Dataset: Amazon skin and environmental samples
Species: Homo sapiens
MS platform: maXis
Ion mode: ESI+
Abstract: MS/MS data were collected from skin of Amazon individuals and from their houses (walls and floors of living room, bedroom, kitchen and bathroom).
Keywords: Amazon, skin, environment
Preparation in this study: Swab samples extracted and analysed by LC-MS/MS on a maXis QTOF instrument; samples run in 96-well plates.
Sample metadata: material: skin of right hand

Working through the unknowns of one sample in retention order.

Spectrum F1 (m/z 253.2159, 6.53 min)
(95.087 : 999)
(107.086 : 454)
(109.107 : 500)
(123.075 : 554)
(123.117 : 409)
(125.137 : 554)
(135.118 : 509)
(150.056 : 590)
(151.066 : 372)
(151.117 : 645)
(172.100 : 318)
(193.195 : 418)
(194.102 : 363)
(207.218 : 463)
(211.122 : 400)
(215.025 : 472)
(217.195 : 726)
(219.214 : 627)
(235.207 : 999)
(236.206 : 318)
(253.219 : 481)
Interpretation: Best ion formula, uncertain: C16H29O2+.

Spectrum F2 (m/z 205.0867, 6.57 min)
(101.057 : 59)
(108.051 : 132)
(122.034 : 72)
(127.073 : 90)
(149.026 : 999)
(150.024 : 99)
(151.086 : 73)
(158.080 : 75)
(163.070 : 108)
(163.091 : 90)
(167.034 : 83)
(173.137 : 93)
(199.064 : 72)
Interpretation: The ion is C12H13O3+. A better scan would help confirm this. Much of the strong signal is not assigned to this ion.

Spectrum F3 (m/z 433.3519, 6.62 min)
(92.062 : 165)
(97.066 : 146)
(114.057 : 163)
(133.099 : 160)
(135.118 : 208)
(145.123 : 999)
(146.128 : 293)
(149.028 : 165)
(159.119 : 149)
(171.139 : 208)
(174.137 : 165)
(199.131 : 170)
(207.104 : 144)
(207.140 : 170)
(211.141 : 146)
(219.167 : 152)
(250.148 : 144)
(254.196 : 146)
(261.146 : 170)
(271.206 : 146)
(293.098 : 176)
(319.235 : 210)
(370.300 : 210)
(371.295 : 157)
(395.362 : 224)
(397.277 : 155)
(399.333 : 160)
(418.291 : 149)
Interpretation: Best ion formula, uncertain: C24H49O6+. A better scan would help confirm this. Much of the strong signal is not assigned to this ion.

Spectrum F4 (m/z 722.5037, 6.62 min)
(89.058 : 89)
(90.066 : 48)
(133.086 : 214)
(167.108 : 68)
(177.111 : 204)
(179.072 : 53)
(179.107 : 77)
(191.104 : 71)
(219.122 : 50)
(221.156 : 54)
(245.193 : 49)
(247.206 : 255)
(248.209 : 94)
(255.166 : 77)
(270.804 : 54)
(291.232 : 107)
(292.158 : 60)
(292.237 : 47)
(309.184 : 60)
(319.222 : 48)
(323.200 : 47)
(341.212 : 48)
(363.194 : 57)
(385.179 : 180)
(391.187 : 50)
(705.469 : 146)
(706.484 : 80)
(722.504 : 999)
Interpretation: Best ion formula, uncertain: C37H72NO12+.
Peak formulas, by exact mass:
  133.086 C6H13O3+
  167.108 C10H15O2+
  177.111 C8H17O4+
  179.072 C13H9N+•
  179.107 C11H15O2+
  219.122 C10H19O5+
  247.206 C17H27O+
  291.232 C19H31O2+
  309.184 C21H25O2+
  323.200 C22H27O2+
  341.212 C22H29O3+
  363.194 C24H27O3+
  722.504 precursor

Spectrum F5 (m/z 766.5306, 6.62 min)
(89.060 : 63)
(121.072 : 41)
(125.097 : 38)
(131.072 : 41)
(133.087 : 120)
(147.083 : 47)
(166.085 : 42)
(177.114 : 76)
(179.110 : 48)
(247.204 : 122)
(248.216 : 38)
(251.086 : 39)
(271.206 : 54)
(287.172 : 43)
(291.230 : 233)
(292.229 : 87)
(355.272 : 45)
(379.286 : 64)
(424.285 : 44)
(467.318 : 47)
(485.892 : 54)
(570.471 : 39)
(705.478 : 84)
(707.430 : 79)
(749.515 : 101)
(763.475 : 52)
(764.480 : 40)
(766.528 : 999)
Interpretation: Best ion formula, uncertain: C39H76NO13+.

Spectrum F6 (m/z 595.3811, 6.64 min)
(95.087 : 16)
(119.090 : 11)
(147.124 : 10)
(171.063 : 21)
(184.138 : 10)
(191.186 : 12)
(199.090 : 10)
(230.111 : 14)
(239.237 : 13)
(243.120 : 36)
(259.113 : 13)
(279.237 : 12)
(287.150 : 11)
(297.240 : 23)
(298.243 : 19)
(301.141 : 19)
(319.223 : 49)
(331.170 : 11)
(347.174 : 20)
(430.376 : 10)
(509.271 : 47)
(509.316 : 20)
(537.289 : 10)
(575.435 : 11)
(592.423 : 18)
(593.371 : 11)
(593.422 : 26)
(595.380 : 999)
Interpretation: Fragments with one fitting formula: 147.124 C5H15N4O+.

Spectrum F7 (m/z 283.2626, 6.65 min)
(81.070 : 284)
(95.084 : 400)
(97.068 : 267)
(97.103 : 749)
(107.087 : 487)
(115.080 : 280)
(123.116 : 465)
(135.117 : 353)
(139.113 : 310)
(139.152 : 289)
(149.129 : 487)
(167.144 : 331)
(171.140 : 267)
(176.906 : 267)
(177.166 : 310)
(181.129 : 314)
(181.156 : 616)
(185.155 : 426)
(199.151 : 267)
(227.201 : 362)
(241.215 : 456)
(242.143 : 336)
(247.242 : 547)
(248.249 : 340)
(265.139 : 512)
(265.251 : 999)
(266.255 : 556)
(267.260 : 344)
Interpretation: The ion is C18H35O2+. Much of the strong signal is not assigned to this ion.

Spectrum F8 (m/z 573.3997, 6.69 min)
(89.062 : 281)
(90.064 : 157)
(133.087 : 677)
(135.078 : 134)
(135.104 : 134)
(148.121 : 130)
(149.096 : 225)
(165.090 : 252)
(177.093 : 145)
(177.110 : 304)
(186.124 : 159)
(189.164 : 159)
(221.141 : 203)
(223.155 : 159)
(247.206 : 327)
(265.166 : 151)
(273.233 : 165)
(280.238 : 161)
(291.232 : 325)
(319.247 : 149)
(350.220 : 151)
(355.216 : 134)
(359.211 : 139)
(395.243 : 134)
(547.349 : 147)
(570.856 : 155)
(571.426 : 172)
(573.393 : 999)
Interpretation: Fragments with one fitting formula: 133.087 C6H13O3+.

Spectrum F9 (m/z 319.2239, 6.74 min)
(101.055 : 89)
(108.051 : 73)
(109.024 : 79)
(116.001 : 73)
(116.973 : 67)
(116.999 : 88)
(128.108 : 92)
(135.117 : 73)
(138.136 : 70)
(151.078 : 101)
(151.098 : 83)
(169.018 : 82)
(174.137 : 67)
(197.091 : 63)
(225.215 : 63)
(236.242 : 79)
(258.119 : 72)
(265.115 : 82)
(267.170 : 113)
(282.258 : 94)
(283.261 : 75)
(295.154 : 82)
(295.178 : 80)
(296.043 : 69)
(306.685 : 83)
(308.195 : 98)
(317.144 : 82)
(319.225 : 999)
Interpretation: Best ion formula, uncertain: C18H32NaO3+. This ion alone may not settle the call.

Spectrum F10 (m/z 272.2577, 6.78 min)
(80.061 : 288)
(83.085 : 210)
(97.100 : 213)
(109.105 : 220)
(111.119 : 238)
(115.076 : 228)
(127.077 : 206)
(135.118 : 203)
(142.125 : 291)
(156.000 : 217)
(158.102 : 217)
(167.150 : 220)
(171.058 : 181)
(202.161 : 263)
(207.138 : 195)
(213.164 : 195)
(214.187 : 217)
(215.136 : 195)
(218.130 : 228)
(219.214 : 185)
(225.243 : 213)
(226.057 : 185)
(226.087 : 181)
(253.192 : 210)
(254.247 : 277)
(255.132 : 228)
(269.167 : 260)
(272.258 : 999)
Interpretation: Best ion formula, uncertain: C16H34NO2+. A better scan would help confirm this. Much of the strong signal is not assigned to this ion.

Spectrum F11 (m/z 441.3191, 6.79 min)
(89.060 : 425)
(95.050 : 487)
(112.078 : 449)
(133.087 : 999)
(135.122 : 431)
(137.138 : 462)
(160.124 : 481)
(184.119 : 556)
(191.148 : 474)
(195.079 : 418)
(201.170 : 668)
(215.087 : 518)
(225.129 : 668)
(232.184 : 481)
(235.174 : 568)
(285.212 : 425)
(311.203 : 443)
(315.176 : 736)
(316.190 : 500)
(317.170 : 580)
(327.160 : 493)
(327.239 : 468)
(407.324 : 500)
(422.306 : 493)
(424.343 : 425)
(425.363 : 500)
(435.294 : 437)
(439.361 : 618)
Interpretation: Best ion formula, uncertain: C25H45O6+. A better scan would help confirm this. Much of the strong signal is not assigned to this ion.

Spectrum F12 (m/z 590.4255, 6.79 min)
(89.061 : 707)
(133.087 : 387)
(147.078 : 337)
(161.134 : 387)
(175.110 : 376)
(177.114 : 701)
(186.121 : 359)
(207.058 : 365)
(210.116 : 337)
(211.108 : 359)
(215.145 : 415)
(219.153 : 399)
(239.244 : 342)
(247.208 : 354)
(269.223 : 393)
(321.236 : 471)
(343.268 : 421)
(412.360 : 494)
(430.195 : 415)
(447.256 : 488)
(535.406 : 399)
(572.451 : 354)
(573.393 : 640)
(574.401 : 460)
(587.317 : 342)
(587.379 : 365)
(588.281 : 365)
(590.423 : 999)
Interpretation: Best ion formula, uncertain: C31H60NO9+. A better scan would help confirm this.

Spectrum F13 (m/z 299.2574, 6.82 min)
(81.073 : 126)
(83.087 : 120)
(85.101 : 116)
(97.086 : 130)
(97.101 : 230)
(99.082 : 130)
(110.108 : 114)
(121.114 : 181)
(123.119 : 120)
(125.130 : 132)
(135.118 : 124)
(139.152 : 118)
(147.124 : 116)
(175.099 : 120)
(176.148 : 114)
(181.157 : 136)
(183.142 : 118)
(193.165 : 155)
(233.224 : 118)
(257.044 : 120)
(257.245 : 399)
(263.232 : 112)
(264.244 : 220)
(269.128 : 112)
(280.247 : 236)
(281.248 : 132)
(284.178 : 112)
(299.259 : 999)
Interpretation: Best ion formula, uncertain: C18H35O3+.

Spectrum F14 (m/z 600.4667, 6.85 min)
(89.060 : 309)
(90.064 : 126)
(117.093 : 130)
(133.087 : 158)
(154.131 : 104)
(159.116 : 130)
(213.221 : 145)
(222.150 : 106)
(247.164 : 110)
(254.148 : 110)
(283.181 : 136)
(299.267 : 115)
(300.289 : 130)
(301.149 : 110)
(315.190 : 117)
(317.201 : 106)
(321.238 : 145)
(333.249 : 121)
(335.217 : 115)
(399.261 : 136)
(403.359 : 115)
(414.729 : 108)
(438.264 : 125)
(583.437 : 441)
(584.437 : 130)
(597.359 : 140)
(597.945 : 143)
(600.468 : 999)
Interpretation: The ion is C30H66NO10+. A better scan would help confirm this.

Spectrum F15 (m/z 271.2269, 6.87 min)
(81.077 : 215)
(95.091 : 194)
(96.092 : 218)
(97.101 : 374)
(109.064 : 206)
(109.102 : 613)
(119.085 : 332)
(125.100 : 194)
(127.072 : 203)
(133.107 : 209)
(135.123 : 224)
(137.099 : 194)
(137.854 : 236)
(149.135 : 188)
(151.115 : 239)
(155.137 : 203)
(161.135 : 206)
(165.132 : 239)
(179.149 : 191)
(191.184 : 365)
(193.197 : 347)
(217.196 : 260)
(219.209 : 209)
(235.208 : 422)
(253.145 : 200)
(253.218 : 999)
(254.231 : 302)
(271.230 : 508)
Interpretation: Neutral losses: 3 H2O to 217.196. Fragments with one fitting formula: 97.101 C7H13+.

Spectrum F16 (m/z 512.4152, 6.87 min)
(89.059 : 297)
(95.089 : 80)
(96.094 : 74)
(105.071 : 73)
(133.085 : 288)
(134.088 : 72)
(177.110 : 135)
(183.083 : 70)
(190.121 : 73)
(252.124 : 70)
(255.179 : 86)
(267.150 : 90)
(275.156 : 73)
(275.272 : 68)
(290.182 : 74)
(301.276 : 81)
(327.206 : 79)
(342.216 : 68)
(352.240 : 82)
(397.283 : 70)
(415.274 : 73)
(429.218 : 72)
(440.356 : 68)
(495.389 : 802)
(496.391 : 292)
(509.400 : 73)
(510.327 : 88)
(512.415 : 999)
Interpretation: [M+NH4]+ of C26H54O8; a weak lead is Dodecylheptaglycol, CCCCCCCCCCCCOCCOCCOCCOCCOCCOCCOCCO or something close to it. A better scan would help confirm this.
Peak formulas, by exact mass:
  89.059 C4H9O2+
  133.085 C6H13O3+
  275.272 C20H35+
  495.389 C26H55O8+ loss of NH3
  512.415 precursor
Structure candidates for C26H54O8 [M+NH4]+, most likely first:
  Dodecylheptaglycol, CCCCCCCCCCCCOCCOCCOCCOCCOCCOCCOCCO: 0.62
  other: 0.38

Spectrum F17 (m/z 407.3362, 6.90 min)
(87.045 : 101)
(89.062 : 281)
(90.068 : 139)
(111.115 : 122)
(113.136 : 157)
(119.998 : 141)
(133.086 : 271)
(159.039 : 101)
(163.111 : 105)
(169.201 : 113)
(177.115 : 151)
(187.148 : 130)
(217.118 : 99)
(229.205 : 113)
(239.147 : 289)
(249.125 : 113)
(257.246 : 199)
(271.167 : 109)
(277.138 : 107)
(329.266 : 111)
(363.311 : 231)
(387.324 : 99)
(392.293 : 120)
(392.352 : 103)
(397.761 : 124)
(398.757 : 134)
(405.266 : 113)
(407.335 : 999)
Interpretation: Best ion formula, uncertain: C22H47O6+.

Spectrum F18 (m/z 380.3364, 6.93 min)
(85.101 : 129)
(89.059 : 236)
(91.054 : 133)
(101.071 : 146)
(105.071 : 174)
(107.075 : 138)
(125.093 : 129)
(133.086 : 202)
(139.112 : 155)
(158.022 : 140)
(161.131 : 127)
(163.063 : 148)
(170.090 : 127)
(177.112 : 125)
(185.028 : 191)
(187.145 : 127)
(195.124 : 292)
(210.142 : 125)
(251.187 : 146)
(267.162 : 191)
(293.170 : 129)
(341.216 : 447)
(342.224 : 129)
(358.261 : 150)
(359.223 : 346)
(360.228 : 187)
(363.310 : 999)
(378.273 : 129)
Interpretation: [M+NH4]+ of C20H42O5; probably 3,6,9,12-Tetraoxatetracosan-1-ol, CCCCCCCCCCCCOCCOCCOCCOCCO or a near isomer.

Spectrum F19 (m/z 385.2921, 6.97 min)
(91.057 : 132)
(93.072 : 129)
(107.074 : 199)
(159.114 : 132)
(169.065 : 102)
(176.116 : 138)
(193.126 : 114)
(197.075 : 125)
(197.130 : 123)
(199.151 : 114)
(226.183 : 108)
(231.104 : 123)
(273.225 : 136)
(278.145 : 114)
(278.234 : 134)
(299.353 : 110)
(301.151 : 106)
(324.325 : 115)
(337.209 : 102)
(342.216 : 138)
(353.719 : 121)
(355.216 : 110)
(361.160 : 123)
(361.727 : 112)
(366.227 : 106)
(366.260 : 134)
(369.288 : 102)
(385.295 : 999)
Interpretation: Best ion formula, uncertain: C20H42NaO5+. This ion alone may not settle the call. Much of the strong signal is not assigned to this ion.
